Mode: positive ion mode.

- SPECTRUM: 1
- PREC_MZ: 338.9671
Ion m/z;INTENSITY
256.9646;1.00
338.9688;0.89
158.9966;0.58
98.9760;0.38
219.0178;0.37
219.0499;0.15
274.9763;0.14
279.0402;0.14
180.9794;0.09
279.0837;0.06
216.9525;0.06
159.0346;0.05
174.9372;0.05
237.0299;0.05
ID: Reads as inorganic or metal-containing ion. Retention 18.9 min.

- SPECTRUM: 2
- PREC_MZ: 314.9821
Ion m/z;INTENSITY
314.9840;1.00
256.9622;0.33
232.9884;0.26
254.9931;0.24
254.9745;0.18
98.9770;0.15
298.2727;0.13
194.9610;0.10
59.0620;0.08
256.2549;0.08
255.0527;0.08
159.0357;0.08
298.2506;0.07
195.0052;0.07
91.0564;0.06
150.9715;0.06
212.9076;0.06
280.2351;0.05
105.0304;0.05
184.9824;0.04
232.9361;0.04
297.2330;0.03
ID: Reads as metal adduct ion. Retention 15.3 min.

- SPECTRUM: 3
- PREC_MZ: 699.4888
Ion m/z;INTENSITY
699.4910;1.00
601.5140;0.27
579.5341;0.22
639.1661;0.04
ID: Candidate ion formulas, none certain: C37H73NaO8P+ (74% of fragment height). Neutral losses: H3PO4 to 601.5140. Retention 14.6 min.

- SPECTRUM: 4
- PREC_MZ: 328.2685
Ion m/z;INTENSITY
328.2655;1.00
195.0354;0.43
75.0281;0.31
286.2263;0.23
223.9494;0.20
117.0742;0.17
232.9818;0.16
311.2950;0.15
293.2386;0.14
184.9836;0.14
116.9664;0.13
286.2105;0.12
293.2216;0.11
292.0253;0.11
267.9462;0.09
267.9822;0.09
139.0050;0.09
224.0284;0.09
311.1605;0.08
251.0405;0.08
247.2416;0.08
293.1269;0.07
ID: Unknown. Retention 16.5 min.

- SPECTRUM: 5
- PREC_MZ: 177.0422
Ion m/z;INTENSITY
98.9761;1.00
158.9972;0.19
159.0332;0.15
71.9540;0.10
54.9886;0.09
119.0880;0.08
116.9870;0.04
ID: Reads as metal adduct ion. Retention 18.1 min.

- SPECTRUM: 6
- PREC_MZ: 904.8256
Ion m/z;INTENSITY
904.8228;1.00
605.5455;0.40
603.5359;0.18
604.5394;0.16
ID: Ion formula C57H108NO6+; adduct and structure open. The selected precursor is its M+2 isotope peak. Retention 14.7 min.

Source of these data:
Sample origin: Homo sapiens
Method: QTOF positive mode
Treatment: electroconvulsive therapy
Time: baseline before first ECT
Material: blood plasma
Clinical group: treatment-resistant depression
Title: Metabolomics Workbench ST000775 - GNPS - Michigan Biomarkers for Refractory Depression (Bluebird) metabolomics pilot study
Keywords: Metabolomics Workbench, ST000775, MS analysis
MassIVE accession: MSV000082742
